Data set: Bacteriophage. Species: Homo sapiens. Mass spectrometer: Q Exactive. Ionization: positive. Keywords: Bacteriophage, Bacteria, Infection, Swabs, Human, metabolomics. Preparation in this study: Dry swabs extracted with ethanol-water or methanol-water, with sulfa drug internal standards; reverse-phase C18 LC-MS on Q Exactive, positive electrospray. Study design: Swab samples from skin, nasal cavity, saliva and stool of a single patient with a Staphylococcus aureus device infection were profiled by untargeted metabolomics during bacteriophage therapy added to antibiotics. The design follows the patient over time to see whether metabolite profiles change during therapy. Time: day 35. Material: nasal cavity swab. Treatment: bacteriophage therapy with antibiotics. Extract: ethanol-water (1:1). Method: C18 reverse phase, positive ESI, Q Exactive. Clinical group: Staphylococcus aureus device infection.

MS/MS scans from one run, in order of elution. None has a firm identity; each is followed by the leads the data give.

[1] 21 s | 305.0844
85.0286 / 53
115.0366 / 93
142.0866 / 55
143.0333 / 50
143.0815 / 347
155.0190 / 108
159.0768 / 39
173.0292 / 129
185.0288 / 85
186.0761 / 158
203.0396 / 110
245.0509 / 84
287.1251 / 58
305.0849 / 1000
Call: Ion formula probably C10H18NaO9+. A better scan would help confirm this.

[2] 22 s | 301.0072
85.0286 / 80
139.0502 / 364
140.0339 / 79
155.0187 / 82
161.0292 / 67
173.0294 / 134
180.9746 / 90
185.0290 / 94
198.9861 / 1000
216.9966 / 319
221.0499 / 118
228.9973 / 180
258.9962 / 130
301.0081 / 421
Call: Neutral losses: C2H2O to 258.9962, SO3 to 221.0499. Fragments with one fitting formula: 85.0286 C4H5O2+.

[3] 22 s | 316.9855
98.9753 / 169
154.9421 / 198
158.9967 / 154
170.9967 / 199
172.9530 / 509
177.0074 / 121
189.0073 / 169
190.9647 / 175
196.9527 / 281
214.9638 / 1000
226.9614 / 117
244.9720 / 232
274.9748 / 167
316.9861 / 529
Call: Reads as inorganic or metal-containing ion.

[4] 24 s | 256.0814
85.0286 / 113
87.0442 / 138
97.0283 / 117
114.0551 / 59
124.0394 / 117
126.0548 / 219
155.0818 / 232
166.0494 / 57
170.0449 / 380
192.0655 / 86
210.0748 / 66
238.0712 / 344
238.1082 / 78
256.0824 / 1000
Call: Ion C11H14NO6+, likely [M+H]+ of C11H13NO6; structure open.
Peak formulas, by exact mass: 256.0824 precursor; 238.0712 C11H12NO5+ (H2O lost); 192.0655 C10H10NO3+ (CH2O2 + H2O lost); 170.0449 C7H8NO4+ (C4H6O2 lost); 166.0494 C8H8NO3+ (C3H6O3 lost); 126.0548 C6H8NO2+; 124.0394 C6H6NO2+; 114.0551 C5H8NO2+; 97.0283 C5H5O2+; 87.0442 C4H7O2+; 85.0286 C4H5O2+

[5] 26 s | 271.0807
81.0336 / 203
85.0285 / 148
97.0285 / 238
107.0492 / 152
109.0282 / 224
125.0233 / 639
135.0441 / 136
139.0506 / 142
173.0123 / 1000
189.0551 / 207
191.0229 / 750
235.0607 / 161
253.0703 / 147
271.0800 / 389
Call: Ion formula probably C12H15O7+. Another ion of the same compound would help confirm this.
Peak formulas, by exact mass: 271.0800 precursor; 253.0703 C12H13O6+ (H2O lost); 235.0607 C12H11O5+ (2 H2O lost); 189.0551 C11H9O3+ (CH6O4 lost); 135.0441 C8H7O2+; 125.0233 C6H5O3+; 109.0282 C6H5O2+; 107.0492 C7H7O+; 97.0285 C5H5O2+; 85.0285 C4H5O2+; 81.0336 C5H5O+

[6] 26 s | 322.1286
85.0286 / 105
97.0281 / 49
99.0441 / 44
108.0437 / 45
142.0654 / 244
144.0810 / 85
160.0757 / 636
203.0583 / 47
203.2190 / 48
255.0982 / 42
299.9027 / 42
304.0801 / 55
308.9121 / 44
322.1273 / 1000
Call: Ion C16H20NO6+, likely [M+H]+ of C16H19NO6; structure open.
Structure candidates for C16H19NO6 [M+H]+, most likely first: OCC1OC(OCc2ccc3cccnc3c2)C(O)C(O)C1O (in silico), p=0.10; not listed, p=0.90
Peak formulas, by exact mass: 322.1273 precursor; 160.0757 C10H10NO+; 144.0810 C10H10N+; 142.0654 C10H8N+; 108.0437 C6H6NO+; 99.0441 C5H7O2+; 97.0281 C5H5O2+; 85.0286 C4H5O2+

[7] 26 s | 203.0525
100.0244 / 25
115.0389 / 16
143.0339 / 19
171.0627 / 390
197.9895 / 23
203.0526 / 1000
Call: Ion formula probably C6H12NaO6+. A better scan would help confirm this.

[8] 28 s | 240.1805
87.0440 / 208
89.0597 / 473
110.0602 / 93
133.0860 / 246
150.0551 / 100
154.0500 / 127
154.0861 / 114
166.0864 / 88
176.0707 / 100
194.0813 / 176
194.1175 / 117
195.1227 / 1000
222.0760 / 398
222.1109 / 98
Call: Ion C10H26NO5+, likely [M+NH4]+ of C10H22O5; structure open. Class: Organooxygen compounds. A better scan would help confirm this.
Structure candidates for C10H22O5 [M+NH4]+, most likely first: 3,6,9,12-Tetraoxatetradecan-1-ol, CCOCCOCCOCCOCCO, p=0.35; not listed, p=0.65
Peak formulas, by exact mass: 195.1227 C8H19O5+ (C2H7N lost); 89.0597 C4H9O2+; 87.0440 C4H7O2+

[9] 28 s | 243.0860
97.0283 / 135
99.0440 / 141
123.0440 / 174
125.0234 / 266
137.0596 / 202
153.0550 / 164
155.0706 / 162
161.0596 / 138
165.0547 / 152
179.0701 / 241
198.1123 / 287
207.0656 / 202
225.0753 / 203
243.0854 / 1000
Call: Ion C11H15O6+, likely [M+H]+ of C11H14O6; structure open.
Peak formulas, by exact mass: 243.0854 precursor; 225.0753 C11H13O5+ (H2O lost); 207.0656 C11H11O4+ (2 H2O lost); 179.0701 C10H11O3+ (CH2O2 + H2O lost); 165.0547 C9H9O3+ (C2H6O3 lost); 161.0596 C10H9O2+ (CH6O4 lost); 155.0706 C8H11O3+ (C3H4O3 lost); 153.0550 C8H9O3+ (C3H6O3 lost); 137.0596 C8H9O2+; 125.0234 C6H5O3+; 123.0440 C7H7O2+; 99.0440 C5H7O2+; 97.0283 C5H5O2+

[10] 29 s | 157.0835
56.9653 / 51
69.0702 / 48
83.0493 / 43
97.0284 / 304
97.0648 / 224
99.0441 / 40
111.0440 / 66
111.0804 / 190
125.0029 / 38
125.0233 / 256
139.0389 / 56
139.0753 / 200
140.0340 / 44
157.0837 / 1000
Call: Ion formula probably C6H14NaO3+. This spectrum alone may not be enough to confirm it.

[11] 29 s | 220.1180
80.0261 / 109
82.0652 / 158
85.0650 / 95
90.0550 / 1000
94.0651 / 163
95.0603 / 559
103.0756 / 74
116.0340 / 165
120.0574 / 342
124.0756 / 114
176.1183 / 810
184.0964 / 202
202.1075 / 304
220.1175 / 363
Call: Likely pantothenic acid, CC(C)(CO)C(O)C(=O)NCCC(=O)O (C9H17NO5, [M+H]+).
Structure candidates for C9H17NO5 [M+H]+, most likely first: pantothenic acid, CC(C)(CO)C(O)C(=O)NCCC(=O)O, p=0.90; not listed, p=0.10
Peak formulas, by exact mass: 220.1175 precursor; 202.1075 C9H16NO4+ (H2O lost); 184.0964 C9H14NO3+ (2 H2O lost); 124.0756 C7H10NO+ (C2H8O4 lost); 120.0574 C8H8O+•; 116.0340 C4H6NO3+ (piece *C(=O)NCCC(=O)O); 103.0756 C5H11O2+ (piece *C(O)C(C)(C)CO); 94.0651 C6H8N+; 90.0550 C3H8NO2+; 85.0650 C5H9O+; 82.0652 C5H8N+; 80.0261 C5H4O+•

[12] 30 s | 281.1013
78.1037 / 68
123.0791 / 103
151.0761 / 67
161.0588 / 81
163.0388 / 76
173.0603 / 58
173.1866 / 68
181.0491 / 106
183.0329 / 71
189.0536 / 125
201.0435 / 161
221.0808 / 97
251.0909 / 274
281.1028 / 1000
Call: Neutral losses: CH2O to 251.0909, C2H4O2 to 221.0808.

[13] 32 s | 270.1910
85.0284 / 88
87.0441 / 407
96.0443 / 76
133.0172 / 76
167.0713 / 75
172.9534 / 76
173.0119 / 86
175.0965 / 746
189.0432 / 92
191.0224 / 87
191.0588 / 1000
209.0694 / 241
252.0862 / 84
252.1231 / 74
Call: Unassigned.

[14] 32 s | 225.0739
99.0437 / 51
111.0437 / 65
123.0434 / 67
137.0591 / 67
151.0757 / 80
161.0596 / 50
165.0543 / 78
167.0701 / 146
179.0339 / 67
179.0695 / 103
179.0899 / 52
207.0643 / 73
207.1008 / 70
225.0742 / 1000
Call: Ion formula probably C9H14NaO5+. Another ion of the same compound would help confirm this.
Peak formulas, by exact mass: 225.0742 precursor; 167.0701 C9H11O3+ (H3NaO2 lost); 165.0543 C9H9O3+ (H5NaO2 lost); 151.0757 C9H11O2+ (H3NaO3 lost); 137.0591 C8H9O2+ (CH5NaO3 lost); 123.0434 C7H7O2+; 111.0437 C6H7O2+; 99.0437 C5H7O2+

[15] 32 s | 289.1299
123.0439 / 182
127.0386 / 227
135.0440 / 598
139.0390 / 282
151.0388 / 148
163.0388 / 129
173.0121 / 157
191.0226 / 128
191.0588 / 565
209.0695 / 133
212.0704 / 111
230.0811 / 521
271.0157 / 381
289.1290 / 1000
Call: Ion formula probably C14H17N4O3+. A better scan would help confirm this.
Peak formulas, by exact mass: 289.1290 precursor; 230.0811 C13H12NO3+ (CH5N3 lost); 212.0704 C13H10NO2+ (CH7N3O lost); 163.0388 C9H7O3+; 151.0388 C8H7O3+; 139.0390 C7H7O3+; 135.0440 C8H7O2+; 127.0386 C6H7O3+; 123.0439 C7H7O2+
